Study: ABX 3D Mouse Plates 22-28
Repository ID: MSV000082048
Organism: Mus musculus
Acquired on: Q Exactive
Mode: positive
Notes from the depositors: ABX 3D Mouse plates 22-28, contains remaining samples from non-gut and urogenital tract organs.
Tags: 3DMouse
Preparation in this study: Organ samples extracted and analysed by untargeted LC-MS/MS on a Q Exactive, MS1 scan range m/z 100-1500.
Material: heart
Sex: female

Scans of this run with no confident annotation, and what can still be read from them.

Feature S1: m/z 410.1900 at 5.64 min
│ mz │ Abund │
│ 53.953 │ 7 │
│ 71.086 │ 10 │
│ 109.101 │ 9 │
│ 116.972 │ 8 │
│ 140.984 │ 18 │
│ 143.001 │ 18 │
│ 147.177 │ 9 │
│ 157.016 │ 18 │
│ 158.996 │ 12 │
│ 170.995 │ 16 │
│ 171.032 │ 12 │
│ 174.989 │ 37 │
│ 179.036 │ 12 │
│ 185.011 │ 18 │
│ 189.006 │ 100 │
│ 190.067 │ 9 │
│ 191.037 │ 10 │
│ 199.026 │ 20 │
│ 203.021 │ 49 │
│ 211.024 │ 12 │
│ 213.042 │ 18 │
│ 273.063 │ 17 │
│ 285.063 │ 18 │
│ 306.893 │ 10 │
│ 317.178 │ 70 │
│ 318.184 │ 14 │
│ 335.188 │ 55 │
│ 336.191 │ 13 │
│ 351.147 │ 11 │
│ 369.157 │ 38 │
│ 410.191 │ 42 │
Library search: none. Formula: undetermined. Low-mass fragments fit 109.101 C8H13+, 71.086 C5H11+.

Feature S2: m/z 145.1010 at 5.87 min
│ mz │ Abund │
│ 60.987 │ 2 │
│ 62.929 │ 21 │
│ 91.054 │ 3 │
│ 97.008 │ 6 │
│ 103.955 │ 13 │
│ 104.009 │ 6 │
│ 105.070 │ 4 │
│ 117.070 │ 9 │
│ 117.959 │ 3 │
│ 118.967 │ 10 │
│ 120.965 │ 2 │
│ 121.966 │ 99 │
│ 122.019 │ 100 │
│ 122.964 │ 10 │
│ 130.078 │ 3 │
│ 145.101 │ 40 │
Tentative composition C11H13+. May be an in-source fragment. Some main peaks are unassigned, so the spectrum may be mixed.

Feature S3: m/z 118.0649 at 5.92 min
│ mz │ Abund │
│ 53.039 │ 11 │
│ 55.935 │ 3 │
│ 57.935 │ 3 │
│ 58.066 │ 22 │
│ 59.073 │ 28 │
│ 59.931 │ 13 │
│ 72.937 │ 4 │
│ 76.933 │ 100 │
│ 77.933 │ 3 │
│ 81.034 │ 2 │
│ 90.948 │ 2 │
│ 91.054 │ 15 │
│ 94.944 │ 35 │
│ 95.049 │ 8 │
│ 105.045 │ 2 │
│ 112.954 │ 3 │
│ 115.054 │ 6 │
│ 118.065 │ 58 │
Ion formula C8H8N+; adduct and structure open.

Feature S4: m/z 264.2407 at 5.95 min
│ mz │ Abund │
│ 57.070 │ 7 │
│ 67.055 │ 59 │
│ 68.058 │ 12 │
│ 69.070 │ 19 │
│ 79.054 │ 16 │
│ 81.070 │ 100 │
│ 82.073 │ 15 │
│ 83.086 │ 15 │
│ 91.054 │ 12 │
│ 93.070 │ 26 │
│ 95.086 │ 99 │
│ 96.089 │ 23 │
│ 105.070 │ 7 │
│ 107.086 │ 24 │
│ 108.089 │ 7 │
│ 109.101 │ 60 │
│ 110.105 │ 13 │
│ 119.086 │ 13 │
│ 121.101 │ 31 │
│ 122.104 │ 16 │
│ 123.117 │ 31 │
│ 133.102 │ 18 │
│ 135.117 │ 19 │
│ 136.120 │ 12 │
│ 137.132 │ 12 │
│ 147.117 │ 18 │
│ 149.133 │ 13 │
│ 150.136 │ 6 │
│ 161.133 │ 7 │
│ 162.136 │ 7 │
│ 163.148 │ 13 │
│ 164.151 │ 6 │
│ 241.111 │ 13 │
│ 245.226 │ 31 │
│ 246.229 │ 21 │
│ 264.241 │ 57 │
Tentative composition C18H31O+. The selected precursor is its M+1 isotope peak.

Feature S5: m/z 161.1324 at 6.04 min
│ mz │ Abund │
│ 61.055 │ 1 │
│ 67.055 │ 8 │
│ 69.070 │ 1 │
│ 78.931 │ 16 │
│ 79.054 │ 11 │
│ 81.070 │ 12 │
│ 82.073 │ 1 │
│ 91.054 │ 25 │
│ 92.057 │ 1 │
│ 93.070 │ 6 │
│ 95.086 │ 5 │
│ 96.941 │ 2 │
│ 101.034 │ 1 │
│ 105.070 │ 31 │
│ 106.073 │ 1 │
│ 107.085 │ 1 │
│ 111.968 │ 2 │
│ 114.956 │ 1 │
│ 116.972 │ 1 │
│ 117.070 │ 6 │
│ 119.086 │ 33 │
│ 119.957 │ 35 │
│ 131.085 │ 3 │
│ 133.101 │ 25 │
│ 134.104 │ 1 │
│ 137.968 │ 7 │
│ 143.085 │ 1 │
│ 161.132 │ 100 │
Ion formula C12H17+; adduct and structure open.
Peak assignments: 161.132 precursor; 133.101 C10H13+ loss of C2H4; 131.085 C10H11+ loss of C2H6; 119.086 C9H11+ loss of C3H6; 117.070 C9H9+ loss of C3H8; 105.070 C8H9+ loss of C4H8; 95.086 C7H11+ loss of C5H6; 93.070 C7H9+ loss of C5H8; 91.054 C7H7+ loss of C5H10; 81.070 C6H9+ loss of C6H8; 79.054 C6H7+ loss of C6H10; 67.055 C5H7+ loss of C7H10

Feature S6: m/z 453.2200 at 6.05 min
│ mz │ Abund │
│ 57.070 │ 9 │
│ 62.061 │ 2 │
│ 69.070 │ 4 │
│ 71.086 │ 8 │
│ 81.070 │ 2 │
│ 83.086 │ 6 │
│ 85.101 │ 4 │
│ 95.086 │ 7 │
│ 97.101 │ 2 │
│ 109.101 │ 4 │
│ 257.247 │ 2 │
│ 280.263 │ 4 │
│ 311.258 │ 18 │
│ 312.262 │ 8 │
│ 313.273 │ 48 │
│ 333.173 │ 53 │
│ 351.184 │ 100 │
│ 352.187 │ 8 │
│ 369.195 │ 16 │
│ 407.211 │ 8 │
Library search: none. Formula: undetermined. Low-mass fragments fit 95.086 C7H11+, 83.086 C6H11+, 71.086 C5H11+, 57.070 C4H9+.

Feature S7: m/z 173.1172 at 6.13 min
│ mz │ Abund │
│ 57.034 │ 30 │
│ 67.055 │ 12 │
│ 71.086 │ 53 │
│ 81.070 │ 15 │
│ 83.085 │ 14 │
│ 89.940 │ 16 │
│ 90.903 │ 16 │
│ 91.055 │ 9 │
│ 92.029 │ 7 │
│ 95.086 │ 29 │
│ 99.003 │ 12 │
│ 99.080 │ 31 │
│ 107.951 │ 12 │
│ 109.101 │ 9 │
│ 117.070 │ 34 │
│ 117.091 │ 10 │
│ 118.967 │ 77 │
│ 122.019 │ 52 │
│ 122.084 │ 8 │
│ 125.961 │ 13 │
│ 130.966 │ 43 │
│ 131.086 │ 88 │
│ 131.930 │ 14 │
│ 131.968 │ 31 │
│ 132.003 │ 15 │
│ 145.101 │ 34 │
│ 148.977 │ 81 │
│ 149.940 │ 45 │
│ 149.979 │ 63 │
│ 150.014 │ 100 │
Tentative composition C9H17O3+. May be an in-source fragment. Some main peaks are unassigned, so the spectrum may be mixed.

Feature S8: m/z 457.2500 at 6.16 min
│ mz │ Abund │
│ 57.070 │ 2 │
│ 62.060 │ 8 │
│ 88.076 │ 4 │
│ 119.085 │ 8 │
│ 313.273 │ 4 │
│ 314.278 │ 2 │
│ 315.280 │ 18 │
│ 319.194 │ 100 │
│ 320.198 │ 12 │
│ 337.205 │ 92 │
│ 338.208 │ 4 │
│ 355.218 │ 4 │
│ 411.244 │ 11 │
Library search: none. Formula: undetermined. Mass differences fit CH2O2 to 411.244. Low-mass fragments fit 119.085 C9H11+, 62.060 C2H8NO+.

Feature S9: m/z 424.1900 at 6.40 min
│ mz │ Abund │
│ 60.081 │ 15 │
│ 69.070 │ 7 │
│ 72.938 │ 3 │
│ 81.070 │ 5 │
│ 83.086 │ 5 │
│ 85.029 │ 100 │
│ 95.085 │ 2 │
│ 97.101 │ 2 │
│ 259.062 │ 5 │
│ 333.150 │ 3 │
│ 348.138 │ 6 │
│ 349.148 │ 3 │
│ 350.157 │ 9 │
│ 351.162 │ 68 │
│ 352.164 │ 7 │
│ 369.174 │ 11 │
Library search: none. Tentative formulas, best first: C20H30N3O5S+ (score 0.47, explains 92%). Low-mass fragments fit 85.029 C4H5O2+, 83.086 C6H11+, 81.070 C6H9+, 69.070 C5H9+, 60.081 C3H10N+. Commonly read as 85.029 (the acylcarnitine marker), though other structures fit.

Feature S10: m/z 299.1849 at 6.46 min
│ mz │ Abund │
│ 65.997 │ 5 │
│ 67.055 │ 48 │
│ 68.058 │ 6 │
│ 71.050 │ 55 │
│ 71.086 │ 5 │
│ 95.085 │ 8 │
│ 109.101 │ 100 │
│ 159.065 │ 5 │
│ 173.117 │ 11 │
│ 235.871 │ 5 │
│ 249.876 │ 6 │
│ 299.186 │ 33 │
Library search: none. Tentative formulas, best first: C16H27O5+ (score 0.87, explains 79%). If right, neutral C16H26O5, [M+H]+. If C16H27O5+: assigned ions: 173.117 C9H17O3+, 159.065 C7H11O4+, 109.101 C8H13+, 95.085 C7H11+, 71.086 C5H11+, 71.050 C4H7O+, 67.055 C5H7+.

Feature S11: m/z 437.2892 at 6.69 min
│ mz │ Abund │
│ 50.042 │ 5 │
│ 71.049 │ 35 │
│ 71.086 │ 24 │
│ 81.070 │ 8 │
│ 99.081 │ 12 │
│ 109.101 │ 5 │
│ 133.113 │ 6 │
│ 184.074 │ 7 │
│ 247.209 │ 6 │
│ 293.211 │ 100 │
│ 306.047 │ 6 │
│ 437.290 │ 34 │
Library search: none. Tentative formulas, best first: C25H41O6+ (score 0.86, explains 71%). If right, neutral C25H40O6, [M+H]+. If C25H41O6+: fragments: 293.211 C18H29O3+, 109.101 C8H13+, 99.081 C6H11O+, 81.070 C6H9+, 71.086 C5H11+, 71.049 C4H7O+.

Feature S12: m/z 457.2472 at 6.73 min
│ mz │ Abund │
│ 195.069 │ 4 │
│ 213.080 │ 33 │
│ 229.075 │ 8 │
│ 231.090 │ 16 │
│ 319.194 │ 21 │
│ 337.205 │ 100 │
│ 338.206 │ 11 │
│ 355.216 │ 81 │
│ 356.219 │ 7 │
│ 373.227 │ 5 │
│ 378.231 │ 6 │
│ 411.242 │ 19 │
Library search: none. Tentative formulas, best first: C21H37N4O5S+ (score 0.27, explains 93%). Mass differences fit CH2O2 to 411.242.

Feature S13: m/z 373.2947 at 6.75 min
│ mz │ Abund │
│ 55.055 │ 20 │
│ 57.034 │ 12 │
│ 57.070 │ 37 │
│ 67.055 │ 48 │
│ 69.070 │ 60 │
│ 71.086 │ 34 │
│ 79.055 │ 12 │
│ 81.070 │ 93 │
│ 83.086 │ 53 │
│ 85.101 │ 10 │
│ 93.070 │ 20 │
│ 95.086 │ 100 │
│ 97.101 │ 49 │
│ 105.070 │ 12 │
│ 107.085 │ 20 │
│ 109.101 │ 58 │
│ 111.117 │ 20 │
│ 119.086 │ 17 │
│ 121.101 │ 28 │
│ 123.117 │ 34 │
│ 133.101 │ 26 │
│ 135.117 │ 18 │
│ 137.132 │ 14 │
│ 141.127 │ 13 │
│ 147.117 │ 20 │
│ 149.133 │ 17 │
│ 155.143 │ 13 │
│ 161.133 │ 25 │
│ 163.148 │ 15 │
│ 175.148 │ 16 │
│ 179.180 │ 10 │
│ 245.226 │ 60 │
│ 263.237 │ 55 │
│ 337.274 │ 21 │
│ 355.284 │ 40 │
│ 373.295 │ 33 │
Tentatively the lipid MG 18:1;O (C21H40O5, [M+H]+).
Peak assignments: 373.295 precursor; 355.284 C21H39O4+ loss of H2O; 337.274 C21H37O3+ loss of 2 H2O; 263.237 C18H31O+; 245.226 C18H29+; 179.180 C13H23+; 175.148 C13H19+; 163.148 C12H19+; 161.133 C12H17+; 155.143 C10H19O+; 149.133 C11H17+; 147.117 C11H15+; 141.127 C9H17O+; 137.132 C10H17+; 135.117 C10H15+; 133.101 C10H13+; 123.117 C9H15+; 121.101 C9H13+; 119.086 C9H11+; 111.117 C8H15+; 109.101 C8H13+; 107.085 C8H11+; 105.070 C8H9+; 97.101 C7H13+; 95.086 C7H11+; 93.070 C7H9+; 85.101 C6H13+; 83.086 C6H11+; 81.070 C6H9+; 79.055 C6H7+; 71.086 C5H11+; 69.070 C5H9+; 67.055 C5H7+; 57.070 C4H9+; 57.034 C3H5O+; 55.055 C4H7+

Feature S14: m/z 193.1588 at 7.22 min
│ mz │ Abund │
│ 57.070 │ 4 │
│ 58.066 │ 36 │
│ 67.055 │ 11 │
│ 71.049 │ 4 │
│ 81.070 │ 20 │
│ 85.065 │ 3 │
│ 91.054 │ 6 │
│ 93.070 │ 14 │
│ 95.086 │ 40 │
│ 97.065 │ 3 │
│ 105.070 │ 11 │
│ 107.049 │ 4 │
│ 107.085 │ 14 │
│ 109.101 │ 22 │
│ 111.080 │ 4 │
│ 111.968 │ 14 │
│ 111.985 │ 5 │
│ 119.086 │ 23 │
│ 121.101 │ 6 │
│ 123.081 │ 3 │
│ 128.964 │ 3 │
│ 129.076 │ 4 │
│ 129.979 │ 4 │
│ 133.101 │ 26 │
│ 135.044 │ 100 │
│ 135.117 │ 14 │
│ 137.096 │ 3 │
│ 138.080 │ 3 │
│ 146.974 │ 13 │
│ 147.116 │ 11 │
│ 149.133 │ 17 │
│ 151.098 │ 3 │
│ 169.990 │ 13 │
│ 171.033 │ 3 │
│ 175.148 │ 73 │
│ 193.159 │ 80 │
Likely formula C13H20O ([M+H]+, ion C13H21O+).
Peak assignments: 193.159 precursor; 175.148 C13H19+ loss of H2O; 149.133 C11H17+ loss of C2H4O; 147.116 C11H15+ loss of C2H6O; 135.117 C10H15+ loss of C3H6O; 133.101 C10H13+ loss of C3H8O; 121.101 C9H13+ loss of C4H8O; 119.086 C9H11+ loss of C4H10O; 111.080 C7H11O+ loss of C6H10; 109.101 C8H13+ loss of C5H8O; 107.085 C8H11+ loss of C5H10O; 105.070 C8H9+ loss of C5H12O; 95.086 C7H11+ loss of C6H10O; 93.070 C7H9+; 91.054 C7H7+; 81.070 C6H9+; 71.049 C4H7O+; 67.055 C5H7+

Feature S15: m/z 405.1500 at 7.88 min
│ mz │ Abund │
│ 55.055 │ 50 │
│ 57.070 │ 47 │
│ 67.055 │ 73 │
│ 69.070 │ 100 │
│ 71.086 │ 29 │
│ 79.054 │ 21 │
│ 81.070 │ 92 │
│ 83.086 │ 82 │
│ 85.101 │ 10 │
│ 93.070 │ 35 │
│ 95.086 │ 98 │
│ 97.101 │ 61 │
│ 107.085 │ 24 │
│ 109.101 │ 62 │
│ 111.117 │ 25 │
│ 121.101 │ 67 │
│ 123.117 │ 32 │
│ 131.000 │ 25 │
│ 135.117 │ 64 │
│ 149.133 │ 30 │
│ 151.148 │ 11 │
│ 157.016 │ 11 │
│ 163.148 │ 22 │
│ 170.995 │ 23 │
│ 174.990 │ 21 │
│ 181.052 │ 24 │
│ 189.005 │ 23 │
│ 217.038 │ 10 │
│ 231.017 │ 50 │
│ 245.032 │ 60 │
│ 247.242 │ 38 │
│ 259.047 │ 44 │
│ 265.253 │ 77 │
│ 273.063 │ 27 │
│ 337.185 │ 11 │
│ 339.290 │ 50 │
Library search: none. Tentative formulas, best first: C16H25N2O10+ (score 0.42, explains 76%). Low-mass fragments fit 163.148 C12H19+, 151.148 C11H19+, 149.133 C11H17+, 135.117 C10H15+, 123.117 C9H15+, 121.101 C9H13+, 111.117 C8H15+, 109.101 C8H13+, 107.085 C8H11+, 97.101 C7H13+, 95.086 C7H11+, 93.070 C7H9+, 85.101 C6H13+, 83.086 C6H11+, 81.070 C6H9+, 79.054 C6H7+, 71.086 C5H11+, 69.070 C5H9+, 67.055 C5H7+, 57.070 C4H9+, 55.055 C4H7+.

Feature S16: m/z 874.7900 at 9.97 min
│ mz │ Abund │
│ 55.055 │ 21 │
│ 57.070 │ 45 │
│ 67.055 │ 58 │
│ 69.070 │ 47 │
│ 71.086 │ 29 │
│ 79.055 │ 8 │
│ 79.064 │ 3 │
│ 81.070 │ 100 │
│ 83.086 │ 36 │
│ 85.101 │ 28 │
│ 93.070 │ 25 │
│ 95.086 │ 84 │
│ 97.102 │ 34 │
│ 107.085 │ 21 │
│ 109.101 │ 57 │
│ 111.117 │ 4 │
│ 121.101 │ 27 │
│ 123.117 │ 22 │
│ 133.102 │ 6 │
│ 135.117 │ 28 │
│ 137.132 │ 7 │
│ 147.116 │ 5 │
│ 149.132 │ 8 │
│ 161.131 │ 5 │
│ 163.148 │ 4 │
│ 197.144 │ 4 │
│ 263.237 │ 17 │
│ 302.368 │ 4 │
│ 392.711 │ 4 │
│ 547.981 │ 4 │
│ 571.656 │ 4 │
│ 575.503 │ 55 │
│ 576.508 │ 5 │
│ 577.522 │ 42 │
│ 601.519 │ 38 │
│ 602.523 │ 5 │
Tentative composition C55H104NO6+.
Peak assignments: 601.519 C39H69O4+; 575.503 C37H67O4+; 263.237 C18H31O+; 163.148 C12H19+; 149.132 C11H17+; 147.116 C11H15+; 137.132 C10H17+; 135.117 C10H15+; 133.102 C10H13+; 123.117 C9H15+; 121.101 C9H13+; 111.117 C8H15+; 109.101 C8H13+; 107.085 C8H11+; 97.102 C7H13+; 95.086 C7H11+; 93.070 C7H9+; 85.101 C6H13+; 83.086 C6H11+; 81.070 C6H9+; 79.055 C6H7+; 71.086 C5H11+; 69.070 C5H9+; 67.055 C5H7+; 57.070 C4H9+; 55.055 C4H7+
